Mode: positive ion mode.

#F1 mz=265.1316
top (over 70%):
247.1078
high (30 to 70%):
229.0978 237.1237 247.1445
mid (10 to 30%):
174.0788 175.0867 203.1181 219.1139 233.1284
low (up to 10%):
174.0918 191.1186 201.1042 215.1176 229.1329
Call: Ion formula C12H22KN2O2+; adduct and structure open. Another ion of the same compound would help confirm this. It comes off at 175 s.

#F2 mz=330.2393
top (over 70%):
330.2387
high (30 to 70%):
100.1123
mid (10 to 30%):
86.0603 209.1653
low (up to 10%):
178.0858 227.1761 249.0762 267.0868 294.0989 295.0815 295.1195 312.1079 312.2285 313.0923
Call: Ion C16H32N3O4+, likely [M+H]+ of C16H31N3O4; structure open. This scan alone may not settle the call. It comes off at 147 s.
Peak formulas, by exact mass: 330.2387 C16H32N3O4+ (precursor); 312.2285 C16H30N3O3+ (H2O lost); 227.1761 C12H23N2O2+ (C4H9NO2 lost); 209.1653 C12H21N2O+ (C4H11NO3 lost); 178.0858 C10H12NO2+ (C6H20N2O2 lost); 100.1123 C6H14N+; 86.0603 C4H8NO+

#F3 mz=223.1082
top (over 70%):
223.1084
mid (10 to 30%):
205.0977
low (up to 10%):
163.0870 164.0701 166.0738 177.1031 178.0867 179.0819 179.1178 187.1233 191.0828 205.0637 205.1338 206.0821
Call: Ion C11H15N2O3+, likely [M+H]+ of C11H14N2O3; structure open. It comes off at 136 s.
Peak formulas, by exact mass: 223.1084 C11H15N2O3+ (precursor); 206.0821 C11H12NO3+ (NH3 lost); 205.0977 C11H13N2O2+ (H2O lost); 179.1178 C10H15N2O+ (CO2 lost); 179.0819 C9H11N2O2+ (C2H4O lost); 178.0867 C10H12NO2+ (CH3NO lost); 177.1031 C10H13N2O+ (CH2O2 lost); 164.0701 C9H10NO2+ (C2H5NO lost); 163.0870 C9H11N2O+ (C2H4O2 lost)

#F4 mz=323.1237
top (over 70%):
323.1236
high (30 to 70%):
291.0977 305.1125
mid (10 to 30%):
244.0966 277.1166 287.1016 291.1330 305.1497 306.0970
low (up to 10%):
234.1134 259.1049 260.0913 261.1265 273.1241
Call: Ion formula C15H19N2O6+; adduct and structure open. It comes off at 172 s.

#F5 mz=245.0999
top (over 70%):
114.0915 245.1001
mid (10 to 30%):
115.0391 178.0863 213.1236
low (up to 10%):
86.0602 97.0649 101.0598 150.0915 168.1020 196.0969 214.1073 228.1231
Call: Ion formula C9H18NaO6+; adduct and structure open. Another ion of the same compound would help confirm this. It comes off at 169 s.

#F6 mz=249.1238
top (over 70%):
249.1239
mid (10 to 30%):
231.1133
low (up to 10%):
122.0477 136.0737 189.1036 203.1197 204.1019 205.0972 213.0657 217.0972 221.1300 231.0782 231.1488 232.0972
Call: Best ion formula, uncertain: C13H17N2O3+. It comes off at 162 s.
Peak formulas, by exact mass: 249.1239 C13H17N2O3+ (precursor); 232.0972 C13H14NO3+ (NH3 lost); 231.1133 C13H15N2O2+ (H2O lost); 217.0972 C12H13N2O2+ (CH4O lost); 205.0972 C11H13N2O2+ (C2H4O lost); 204.1019 C12H14NO2+ (CH3NO lost); 122.0477 C6H6N2O+•

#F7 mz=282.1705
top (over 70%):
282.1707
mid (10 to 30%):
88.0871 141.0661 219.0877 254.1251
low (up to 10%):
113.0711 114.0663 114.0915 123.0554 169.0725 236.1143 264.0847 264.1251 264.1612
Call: Best ion formula, uncertain: C15H24NO4+. This scan alone may not settle the call. It comes off at 161 s.

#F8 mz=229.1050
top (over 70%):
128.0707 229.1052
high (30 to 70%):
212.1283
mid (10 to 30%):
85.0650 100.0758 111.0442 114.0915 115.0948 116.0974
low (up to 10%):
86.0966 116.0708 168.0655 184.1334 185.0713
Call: Best ion formula, uncertain: C9H18NaO5+. The call may need more than this one scan. Some main peaks are unassigned, so the spectrum may be mixed. It comes off at 156 s.

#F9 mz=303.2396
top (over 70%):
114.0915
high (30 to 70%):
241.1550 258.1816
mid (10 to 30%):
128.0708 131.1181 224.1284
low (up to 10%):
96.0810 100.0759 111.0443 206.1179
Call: Precursor loses C2H7N to 258.1816. Fragments with one fitting formula: 131.1181 C6H15N2O+, 128.0708 C6H10NO2+, 114.0915 C6H12NO+, 96.0810 C6H10N+. Formula candidates: C14H31N4O3+ (score 0.39, explains 69%). It comes off at 128 s.

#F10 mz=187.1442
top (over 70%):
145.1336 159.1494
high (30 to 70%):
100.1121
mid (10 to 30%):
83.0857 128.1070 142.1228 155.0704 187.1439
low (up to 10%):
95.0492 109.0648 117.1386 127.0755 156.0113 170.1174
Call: Tentatively N-(6-formamidohexyl)acetamide, CC(=O)NCCCCCCNC=O (C9H18N2O2, [M+H]+). Likely class: Carboxylic acids and derivatives. It comes off at 171 s.
Peak formulas, by exact mass: 187.1439 C9H19N2O2+ (precursor); 170.1174 C9H16NO2+ (NH3 lost); 159.1494 C8H19N2O+ (CO lost); 145.1336 C7H17N2O+ (C2H2O lost); 142.1228 C8H16NO+ (CH3NO lost); 128.1070 C7H14NO+ (C2H5NO lost); 127.0755 C7H11O2+ (C2H8N2 lost); 117.1386 C6H17N2+ (C3H2O2 lost); 109.0648 C7H9O+ (C2H10N2O lost); 100.1121 C6H14N+ (C3H5NO2 lost); 95.0492 C6H7O+ (C3H12N2O lost); 83.0857 C6H11+ (C3H8N2O2 lost)
Candidates for C9H18N2O2 [M+H]+, with the chance of each: N-(6-formamidohexyl)acetamide, CC(=O)NCCCCCCNC=O, p=64%; other, p=36%

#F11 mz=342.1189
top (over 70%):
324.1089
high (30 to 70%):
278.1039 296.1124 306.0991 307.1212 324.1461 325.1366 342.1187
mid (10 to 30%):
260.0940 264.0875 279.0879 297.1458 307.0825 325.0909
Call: Ion C15H20NO8+, likely [M+H]+ of C15H19NO8; structure open. It comes off at 165 s.
Peak formulas, by exact mass: 342.1187 C15H20NO8+ (precursor); 324.1089 C15H18NO7+ (H2O lost); 307.0825 C15H15O7+ (H2O + NH3 lost); 296.1124 C14H18NO6+ (CH2O2 lost); 264.0875 C13H14NO5+ (C2H6O3 lost)

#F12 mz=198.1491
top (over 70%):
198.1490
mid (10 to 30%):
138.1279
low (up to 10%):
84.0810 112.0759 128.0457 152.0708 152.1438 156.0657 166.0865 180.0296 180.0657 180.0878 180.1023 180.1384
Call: Ion formula C11H20NO2+; adduct and structure open. It comes off at 135 s.

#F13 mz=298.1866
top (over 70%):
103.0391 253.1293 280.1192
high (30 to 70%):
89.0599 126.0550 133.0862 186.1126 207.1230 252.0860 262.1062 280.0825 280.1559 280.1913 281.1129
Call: Ion formula C12H28NO7+; adduct and structure open. It comes off at 152 s.

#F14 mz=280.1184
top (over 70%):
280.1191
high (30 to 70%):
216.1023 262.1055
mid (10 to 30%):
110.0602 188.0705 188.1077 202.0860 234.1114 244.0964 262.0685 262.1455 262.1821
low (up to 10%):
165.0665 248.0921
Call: Ion formula C14H18NO5+; adduct and structure open. This scan alone may not settle the call. It comes off at 161 s.

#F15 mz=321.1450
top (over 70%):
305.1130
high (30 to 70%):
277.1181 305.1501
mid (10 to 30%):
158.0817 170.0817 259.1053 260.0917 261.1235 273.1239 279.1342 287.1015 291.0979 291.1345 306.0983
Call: Ion formula C16H21N2O5+; adduct and structure open. This scan alone may not settle the call. It comes off at 153 s.
Peak formulas, by exact mass: 305.1130 C15H17N2O5+ (CH4 lost); 291.1345 C15H19N2O4+ (CH2O lost); 291.0979 C14H15N2O5+ (C2H6 lost); 279.1342 C14H19N2O4+ (C2H2O lost); 277.1181 C14H17N2O4+ (C2H4O lost); 273.1239 C15H17N2O3+ (CH4O2 lost); 261.1235 C14H17N2O3+ (C2H4O2 lost); 260.0917 C14H14NO4+ (C2H7NO lost); 170.0817 C8H12NO3+ (C8H9NO2 lost); 158.0817 C7H12NO3+ (C9H9NO2 lost)

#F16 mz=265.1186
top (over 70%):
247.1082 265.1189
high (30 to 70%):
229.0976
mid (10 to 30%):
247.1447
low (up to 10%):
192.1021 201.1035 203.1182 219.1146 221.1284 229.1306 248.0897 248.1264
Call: Ion C13H17N2O4+, likely [M+H]+ of C13H16N2O4; structure open. It comes off at 168 s.
Peak formulas, by exact mass: 265.1189 C13H17N2O4+ (precursor); 247.1082 C13H15N2O3+ (H2O lost); 229.0976 C13H13N2O2+ (2 H2O lost); 221.1284 C12H17N2O2+ (CO2 lost); 203.1182 C12H15N2O+ (CH2O3 lost)

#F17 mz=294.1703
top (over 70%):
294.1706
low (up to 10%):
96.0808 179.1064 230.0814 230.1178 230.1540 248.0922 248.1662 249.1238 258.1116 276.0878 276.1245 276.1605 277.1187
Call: Ion formula C16H24NO4+; adduct and structure open. It comes off at 170 s.
Peak formulas, by exact mass: 294.1706 C16H24NO4+ (precursor); 276.1605 C16H22NO3+ (H2O lost); 230.1540 C15H20NO+ (CH2O2 + H2O lost); 230.1178 C14H16NO2+ (C2H8O2 lost); 179.1064 C11H15O2+ (C5H9NO2 lost); 96.0808 C6H10N+ (C10H14O4 lost)

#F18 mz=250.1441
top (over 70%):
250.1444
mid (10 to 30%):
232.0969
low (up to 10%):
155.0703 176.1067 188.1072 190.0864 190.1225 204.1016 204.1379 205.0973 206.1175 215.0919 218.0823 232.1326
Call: Ion formula C14H20NO3+; adduct and structure open. It comes off at 130 s.
Peak formulas, by exact mass: 250.1444 C14H20NO3+ (precursor); 232.1326 C14H18NO2+ (H2O lost); 206.1175 C12H16NO2+ (C2H4O lost); 204.1379 C13H18NO+ (CH2O2 lost); 204.1016 C12H14NO2+ (C2H6O lost); 190.1225 C12H16NO+ (C2H4O2 lost); 190.0864 C11H12NO2+ (C3H8O lost); 188.1072 C12H14NO+ (C2H6O2 lost); 176.1067 C11H14NO+ (C3H6O2 lost); 155.0703 C8H11O3+ (C6H9N lost)

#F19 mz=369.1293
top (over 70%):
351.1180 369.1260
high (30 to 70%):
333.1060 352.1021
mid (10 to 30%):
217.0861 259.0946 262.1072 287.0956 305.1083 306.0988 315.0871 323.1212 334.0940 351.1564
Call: Precursor loses NH3 to 352.1021, H2O to 351.1180. It comes off at 138 s.

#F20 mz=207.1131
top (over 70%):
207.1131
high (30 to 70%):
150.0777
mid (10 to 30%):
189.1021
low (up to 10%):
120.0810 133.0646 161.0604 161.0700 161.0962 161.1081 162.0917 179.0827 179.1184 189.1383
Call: Ion formula C11H15N2O2+; adduct and structure open. It comes off at 164 s.

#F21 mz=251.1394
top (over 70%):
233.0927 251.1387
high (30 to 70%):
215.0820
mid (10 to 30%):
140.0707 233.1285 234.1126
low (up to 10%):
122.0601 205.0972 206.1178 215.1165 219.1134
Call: Ion C13H19N2O3+, likely [M+H]+ of C13H18N2O3; structure open. It comes off at 170 s.

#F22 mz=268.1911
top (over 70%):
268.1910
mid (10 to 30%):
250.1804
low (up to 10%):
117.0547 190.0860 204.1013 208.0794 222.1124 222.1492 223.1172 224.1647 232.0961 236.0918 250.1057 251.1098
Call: Best ion formula, uncertain: C15H26NO3+. It comes off at 167 s.

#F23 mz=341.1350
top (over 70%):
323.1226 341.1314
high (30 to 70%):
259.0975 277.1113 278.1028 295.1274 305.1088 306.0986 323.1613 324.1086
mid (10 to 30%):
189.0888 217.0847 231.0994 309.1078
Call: Ion formula C15H21N2O7+; adduct and structure open. It comes off at 165 s.

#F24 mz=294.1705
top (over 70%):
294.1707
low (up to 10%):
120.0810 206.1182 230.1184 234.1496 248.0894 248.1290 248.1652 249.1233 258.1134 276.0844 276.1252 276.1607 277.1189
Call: Best ion formula, uncertain: C16H24NO4+. It comes off at 148 s.

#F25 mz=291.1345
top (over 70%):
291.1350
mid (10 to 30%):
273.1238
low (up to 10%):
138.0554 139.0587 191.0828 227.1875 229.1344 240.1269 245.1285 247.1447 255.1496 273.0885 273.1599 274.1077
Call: Best ion formula, uncertain: C15H19N2O4+. It comes off at 154 s.
Peak formulas, by exact mass: 291.1350 C15H19N2O4+ (precursor); 274.1077 C15H16NO4+ (NH3 lost); 273.1238 C15H17N2O3+ (H2O lost); 247.1447 C14H19N2O2+ (CO2 lost); 245.1285 C14H17N2O2+ (CH2O2 lost); 229.1344 C14H17N2O+ (CH2O3 lost); 138.0554 C7H8NO2+ (C8H11NO2 lost)

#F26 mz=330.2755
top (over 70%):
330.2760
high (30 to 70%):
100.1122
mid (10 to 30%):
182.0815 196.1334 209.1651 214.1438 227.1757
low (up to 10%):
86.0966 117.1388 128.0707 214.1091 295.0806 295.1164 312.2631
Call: Ion C17H36N3O3+, likely [M+H]+ of C17H35N3O3; structure open. It comes off at 167 s.
Peak formulas, by exact mass: 330.2760 C17H36N3O3+ (precursor); 227.1757 C12H23N2O2+ (C5H13NO lost); 214.1438 C11H20NO3+ (C6H16N2 lost); 128.0707 C6H10NO2+; 117.1388 C6H17N2+; 100.1122 C6H14N+; 86.0966 C5H12N+

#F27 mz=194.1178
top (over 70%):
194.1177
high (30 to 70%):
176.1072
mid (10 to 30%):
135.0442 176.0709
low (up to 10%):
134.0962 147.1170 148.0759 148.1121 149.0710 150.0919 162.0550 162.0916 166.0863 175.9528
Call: Ion C11H16NO2+, likely [M+H]+ of C11H15NO2; structure open. It comes off at 129 s.
Peak formulas, by exact mass: 194.1177 C11H16NO2+ (precursor); 176.1072 C11H14NO+ (H2O lost); 166.0863 C9H12NO2+ (C2H4 lost); 162.0916 C10H12NO+ (CH4O lost); 150.0919 C9H12NO+ (C2H4O lost); 148.1121 C10H14N+ (CH2O2 lost); 148.0759 C9H10NO+ (C2H6O lost); 135.0442 C8H7O2+ (C3H9N lost); 134.0962 C9H12N+ (C2H4O2 lost)
Candidates for C11H15NO2 [M+H]+, with the chance of each: 2-phenyl-2-(propylamino)acetic acid, CCCNC(C(=O)O)c1ccccc1, p=13%; 2-phenyl-2-(trimethylazaniumyl)acetate, C[N+](C)(C)C(C(=O)[O-])c1ccccc1, p=7%; other, p=80%

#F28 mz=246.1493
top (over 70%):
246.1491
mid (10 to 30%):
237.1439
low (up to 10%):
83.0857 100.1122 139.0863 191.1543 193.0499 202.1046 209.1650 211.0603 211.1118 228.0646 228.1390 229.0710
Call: Precursor loses H2O to 228.1390. Fragments with one fitting formula: 100.1122 C6H14N+, 83.0857 C6H11+. It comes off at 173 s.

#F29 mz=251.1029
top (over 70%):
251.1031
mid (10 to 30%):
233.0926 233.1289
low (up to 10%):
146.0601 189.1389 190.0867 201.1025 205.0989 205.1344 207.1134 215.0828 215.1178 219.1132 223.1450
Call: Ion formula C12H15N2O4+; adduct and structure open. It comes off at 131 s.

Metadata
Source given for the study: environmental samples
Acquired on: Q Exactive
Sample: extract: PPL solid-phase extraction, methanol eluate; material: seawater dissolved organic matter extract; setting: dark incubation experiment
Dataset: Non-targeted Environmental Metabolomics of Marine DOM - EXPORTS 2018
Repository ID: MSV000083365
